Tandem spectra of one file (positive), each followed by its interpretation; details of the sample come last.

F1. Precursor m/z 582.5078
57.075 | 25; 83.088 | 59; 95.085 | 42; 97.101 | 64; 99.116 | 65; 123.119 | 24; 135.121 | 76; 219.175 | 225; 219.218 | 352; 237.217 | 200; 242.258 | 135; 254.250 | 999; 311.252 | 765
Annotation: Best ion formula, uncertain: C35H68NO5+. This scan alone may not settle the call. It comes off at 8.2 min.

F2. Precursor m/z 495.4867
74.062 | 16; 81.071 | 28; 83.092 | 34; 88.077 | 12; 97.101 | 49 "C7H13+"; 107.087 | 52 "C8H11+"; 111.119 | 20; 114.094 | 13; 121.104 | 34; 125.094 | 63; 128.107 | 21; 139.115 | 22; 149.138 | 61; 152.113 | 69; 170.117 | 32; 170.122 | 16; 219.207 | 18; 219.218 | 37; 237.212 | 19; 237.226 | 29; 242.247 | 999 "C15H32NO+"; 254.246 | 357 "C16H32NO+"; 291.273 | 112; 340.290 | 11
Annotation: Best ion formula, uncertain: C31H63N2O2+. It comes off at 8.2 min.
Structure candidates for C31H62N2O2 [M+H]+, most likely first: 0.24 N-[(pentadecanoylamino)methyl]pentadecanamide, CCCCCCCCCCCCCCC(=O)NCNC(=O)CCCCCCCCCCCCCC | 0.76 not listed

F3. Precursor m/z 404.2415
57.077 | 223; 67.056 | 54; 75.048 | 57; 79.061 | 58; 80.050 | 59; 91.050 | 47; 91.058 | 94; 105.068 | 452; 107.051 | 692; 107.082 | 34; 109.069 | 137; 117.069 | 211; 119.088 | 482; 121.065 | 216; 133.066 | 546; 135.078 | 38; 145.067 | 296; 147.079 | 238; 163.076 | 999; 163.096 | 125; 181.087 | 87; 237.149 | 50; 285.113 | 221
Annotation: Fragments with one fitting formula: 80.050 C5H6N+, 67.056 C5H7+. It comes off at 8.2 min.

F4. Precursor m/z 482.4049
45.036 | 88; 85.107 | 15; 87.049 | 41; 89.061 | 490; 119.086 | 36; 131.082 | 32; 133.064 | 38; 133.086 | 371; 139.058 | 13; 166.080 | 14; 175.102 | 15; 177.116 | 193; 195.124 | 39; 223.148 | 25; 225.056 | 17; 235.151 | 25; 237.159 | 17; 239.149 | 64 "C10H23O6+"; 283.175 | 999 "C12H27O7+ (loss of C13H29N)"; 331.137 | 30; 331.149 | 65; 357.059 | 21; 423.162 | 34; 465.357 | 24; 465.379 | 48 "C25H53O7+ (loss of NH3)"; 465.397 | 12; 482.399 | 79
Annotation: C25H56NO7+; most likely C25H52O7 as [M+NH4]+. No structure assigned. Likely class: Organooxygen compounds. It comes off at 8.3 min.
Structure candidates for C25H52O7 [M+NH4]+, most likely first: 0.12 CCCCCCCCCCCCCOCCOCCOCCOCCOCCOCCO | 0.07 CCCCCCCCCCCC(C)OCCOCCOCCOCCOCCOCCO (in silico) | 0.81 not listed

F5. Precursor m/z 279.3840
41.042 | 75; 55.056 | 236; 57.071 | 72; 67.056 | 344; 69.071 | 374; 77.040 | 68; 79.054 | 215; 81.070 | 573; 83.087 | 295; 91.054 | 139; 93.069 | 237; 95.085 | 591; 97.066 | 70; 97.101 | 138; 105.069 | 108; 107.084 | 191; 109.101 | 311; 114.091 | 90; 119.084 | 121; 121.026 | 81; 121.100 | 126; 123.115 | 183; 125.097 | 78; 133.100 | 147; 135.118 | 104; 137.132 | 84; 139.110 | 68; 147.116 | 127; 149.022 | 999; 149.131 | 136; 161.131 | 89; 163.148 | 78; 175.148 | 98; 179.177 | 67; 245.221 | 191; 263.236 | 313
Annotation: Fragments with one fitting formula: 79.054 C6H7+, 69.071 C5H9+, 57.071 C4H9+, 55.056 C4H7+. It comes off at 8.3 min.

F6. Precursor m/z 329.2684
41.042 | 70; 55.056 | 292; 57.034 | 62 "C3H5O+"; 67.056 | 222 "C5H7+"; 69.072 | 315 "C5H9+"; 71.088 | 172; 77.039 | 48 "C6H5+"; 79.056 | 360 "C6H7+"; 81.071 | 571 "C6H9+"; 82.077 | 98; 83.088 | 346; 93.071 | 351 "C7H9+"; 95.086 | 527 "C7H11+"; 97.065 | 133 "C6H9O+"; 97.101 | 454 "C7H13+"; 98.987 | 845; 105.072 | 125 "C8H9+"; 107.052 | 155; 107.086 | 281 "C8H11+"; 109.101 | 170 "C8H13+"; 111.120 | 115; 121.067 | 30; 121.103 | 283; 123.117 | 359 "C9H15+"; 135.119 | 363; 137.132 | 64 "C10H17+ (loss of C9H20O4)"; 149.129 | 249; 153.134 | 101; 163.078 | 208; 177.165 | 271 "C13H21+ (loss of C6H16O4)"; 207.031 | 39; 219.210 | 800 "C16H27+ (loss of C3H10O4)"; 237.222 | 999 "C16H29O+ (loss of C3H8O3)"; 280.235 | 182; 311.255 | 263; 311.263 | 48
Annotation: A weak lead: MG 16:1, C19H36O4, [M+H]+. It comes off at 8.2 min.

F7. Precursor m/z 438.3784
45.036 | 154; 67.058 | 20; 89.060 | 527; 91.057 | 19; 105.070 | 33; 107.053 | 41; 117.069 | 26; 133.087 | 357; 151.098 | 15; 163.086 | 71; 177.112 | 111; 177.128 | 53 "C12H17O+"; 195.132 | 67; 222.112 | 24; 239.150 | 999 "C10H23O6+ (loss of C13H29N)"; 299.235 | 254; 421.342 | 131
Annotation: C23H52NO6+; most likely C23H48O6 as [M+NH4]+. No structure assigned. Likely class: Organooxygen compounds. It comes off at 8.3 min.
Structure candidates for C23H48O6 [M+NH4]+, most likely first: 0.15 2-[2-[2-[2-(2-tridecoxyethoxy)ethoxy]ethoxy]ethoxy]ethanol, CCCCCCCCCCCCCOCCOCCOCCOCCOCCO | 0.05 CCCCCCCCCCCC(C)OCCOCCOCCOCCOCCO (in silico) | 0.80 not listed

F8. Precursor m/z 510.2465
60.080 | 16; 83.086 | 38; 86.100 | 77; 97.103 | 82 "C7H13+"; 104.105 | 64; 105.071 | 107 "C8H9+"; 107.052 | 238; 108.087 | 22; 119.051 | 91; 119.086 | 68 "C9H11+"; 121.074 | 46; 125.006 | 23; 133.066 | 96 "C9H9O+"; 133.088 | 36; 145.064 | 75 "C10H9O+"; 159.084 | 79; 163.073 | 80; 177.091 | 28; 184.075 | 999; 189.089 | 86; 212.168 | 380; 220.132 | 155; 235.146 | 128 "C11H24O3P+"; 251.103 | 66 "C10H20O5P+"; 256.247 | 100; 256.257 | 33; 256.270 | 67; 257.264 | 167; 280.259 | 140; 325.131 | 151; 447.179 | 44 "C20H32O9P+ (loss of C2H9NO)"; 475.345 | 46; 487.363 | 92; 487.394 | 92
Annotation: Best ion formula, uncertain: C22H41NO10P+. It comes off at 8.3 min.

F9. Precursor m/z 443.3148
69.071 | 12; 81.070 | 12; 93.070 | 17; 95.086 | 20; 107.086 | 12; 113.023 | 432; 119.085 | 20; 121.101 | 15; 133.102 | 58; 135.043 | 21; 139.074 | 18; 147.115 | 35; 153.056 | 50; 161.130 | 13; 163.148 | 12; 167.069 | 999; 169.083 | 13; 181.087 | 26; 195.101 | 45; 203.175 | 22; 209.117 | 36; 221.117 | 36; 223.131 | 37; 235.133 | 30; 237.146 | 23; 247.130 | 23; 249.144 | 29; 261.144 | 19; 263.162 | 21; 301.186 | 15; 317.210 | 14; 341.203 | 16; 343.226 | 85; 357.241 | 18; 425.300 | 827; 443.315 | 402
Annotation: Best ion formula, uncertain: C28H43O4+. Another ion of the same compound would help confirm this. It comes off at 8.3 min.

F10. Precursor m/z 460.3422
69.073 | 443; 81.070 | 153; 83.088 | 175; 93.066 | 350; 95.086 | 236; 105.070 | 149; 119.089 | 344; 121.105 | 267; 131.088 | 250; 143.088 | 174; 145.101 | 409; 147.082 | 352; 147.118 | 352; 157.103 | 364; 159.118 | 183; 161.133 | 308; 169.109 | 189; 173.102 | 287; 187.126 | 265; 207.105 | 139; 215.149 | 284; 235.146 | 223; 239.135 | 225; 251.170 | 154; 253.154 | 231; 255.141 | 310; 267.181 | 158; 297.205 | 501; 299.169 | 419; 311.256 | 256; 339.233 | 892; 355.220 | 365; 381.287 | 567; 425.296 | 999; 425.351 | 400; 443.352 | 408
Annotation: Best ion formula, uncertain: C28H46NO4+. It comes off at 8.2 min.

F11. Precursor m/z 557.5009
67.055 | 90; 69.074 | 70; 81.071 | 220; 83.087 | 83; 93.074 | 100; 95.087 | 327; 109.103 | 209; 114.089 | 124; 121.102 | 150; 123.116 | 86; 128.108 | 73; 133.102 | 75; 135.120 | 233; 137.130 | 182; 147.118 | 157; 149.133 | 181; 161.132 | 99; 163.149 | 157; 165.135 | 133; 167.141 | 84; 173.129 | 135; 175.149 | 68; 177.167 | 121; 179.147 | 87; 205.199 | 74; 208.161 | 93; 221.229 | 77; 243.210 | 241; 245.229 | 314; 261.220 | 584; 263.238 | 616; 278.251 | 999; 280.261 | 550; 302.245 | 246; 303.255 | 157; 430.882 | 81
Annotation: Fragments with one fitting formula: 163.149 C12H19+, 149.133 C11H17+, 147.118 C11H15+, 133.102 C10H13+, 121.102 C9H13+, 109.103 C8H13+, 95.087 C7H11+, 81.071 C6H9+, 67.055 C5H7+. It comes off at 8.3 min.

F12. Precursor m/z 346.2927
43.057 | 36; 55.055 | 123 "C4H7+"; 57.074 | 115; 57.079 | 63; 67.056 | 283 "C5H7+"; 69.069 | 173 "C5H9+"; 79.055 | 135 "C6H7+"; 81.067 | 75; 81.072 | 124; 83.051 | 76 "C5H7O+"; 83.091 | 50; 93.069 | 53 "C7H9+"; 93.073 | 120; 95.086 | 161 "C7H11+"; 97.063 | 41; 97.102 | 177 "C7H13+"; 107.087 | 129 "C8H11+"; 109.100 | 390 "C8H13+"; 111.079 | 88 "C7H11O+"; 115.110 | 119; 121.101 | 183 "C9H13+"; 123.111 | 31; 123.117 | 230 "C9H15+"; 135.119 | 97 "C10H15+"; 137.134 | 65 "C10H17+"; 149.132 | 68 "C11H17+ (loss of C8H23NO4)"; 163.147 | 35; 219.211 | 267 "C16H27+ (loss of C3H13NO4)"; 237.224 | 805 "C16H29O+ (loss of C3H11NO3)"; 283.283 | 140; 311.254 | 999; 311.275 | 513; 346.298 | 103 "C19H40NO4+ precursor"
Annotation: Ion formula C19H40NO4+; adduct and structure open. It comes off at 8.2 min.

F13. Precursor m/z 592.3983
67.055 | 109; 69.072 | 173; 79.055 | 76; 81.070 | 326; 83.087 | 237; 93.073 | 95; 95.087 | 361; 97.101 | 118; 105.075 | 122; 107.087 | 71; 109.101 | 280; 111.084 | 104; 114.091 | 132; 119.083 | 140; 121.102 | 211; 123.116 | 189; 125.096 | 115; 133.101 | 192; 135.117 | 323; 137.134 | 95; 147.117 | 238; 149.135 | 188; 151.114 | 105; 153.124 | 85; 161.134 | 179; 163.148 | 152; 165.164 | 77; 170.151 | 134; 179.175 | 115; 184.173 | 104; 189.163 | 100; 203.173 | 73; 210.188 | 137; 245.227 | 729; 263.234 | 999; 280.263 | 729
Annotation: Fragments with one fitting formula: 165.164 C12H21+, 137.134 C10H17+, 121.102 C9H13+, 109.101 C8H13+, 97.101 C7H13+, 83.087 C6H11+, 79.055 C6H7+, 67.055 C5H7+. It comes off at 8.3 min.

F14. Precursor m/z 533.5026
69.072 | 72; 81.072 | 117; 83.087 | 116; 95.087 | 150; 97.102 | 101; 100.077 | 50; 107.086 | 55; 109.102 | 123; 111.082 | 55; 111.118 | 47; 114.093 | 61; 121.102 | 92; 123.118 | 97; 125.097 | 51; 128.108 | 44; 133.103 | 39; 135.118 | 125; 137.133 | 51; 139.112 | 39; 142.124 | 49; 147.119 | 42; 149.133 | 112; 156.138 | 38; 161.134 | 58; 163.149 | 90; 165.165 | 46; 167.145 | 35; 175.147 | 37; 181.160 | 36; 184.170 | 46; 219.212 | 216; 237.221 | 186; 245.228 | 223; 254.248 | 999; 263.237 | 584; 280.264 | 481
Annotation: Ranked ion formulas (unconfirmed): C34H65N2O2+ (93% of fragment height). Fragments with one fitting formula: 163.149 C12H19+, 149.133 C11H17+, 137.133 C10H17+, 135.118 C10H15+, 123.118 C9H15+, 121.102 C9H13+, 114.093 C6H12NO+, 111.082 C7H11O+, 109.102 C8H13+, 107.086 C8H11+, 97.102 C7H13+, 95.087 C7H11+, 81.072 C6H9+. It comes off at 8.3 min.

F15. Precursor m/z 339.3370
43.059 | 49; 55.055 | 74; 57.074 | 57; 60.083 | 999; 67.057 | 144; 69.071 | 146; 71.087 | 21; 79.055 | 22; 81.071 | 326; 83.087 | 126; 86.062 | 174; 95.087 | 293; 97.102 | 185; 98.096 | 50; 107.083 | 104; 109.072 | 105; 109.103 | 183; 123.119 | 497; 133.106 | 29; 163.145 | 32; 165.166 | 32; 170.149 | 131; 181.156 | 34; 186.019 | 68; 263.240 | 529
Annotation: Best ion formula, uncertain: C21H43N2O+. This scan alone may not settle the call. Some main peaks are unassigned, so the spectrum may be mixed. It comes off at 8.3 min.

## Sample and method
Source given for the study: unidentified soil organisms
Instrument: TripleTOF 5600
This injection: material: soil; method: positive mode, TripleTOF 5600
Dataset: Nitrogen deposition soil samples
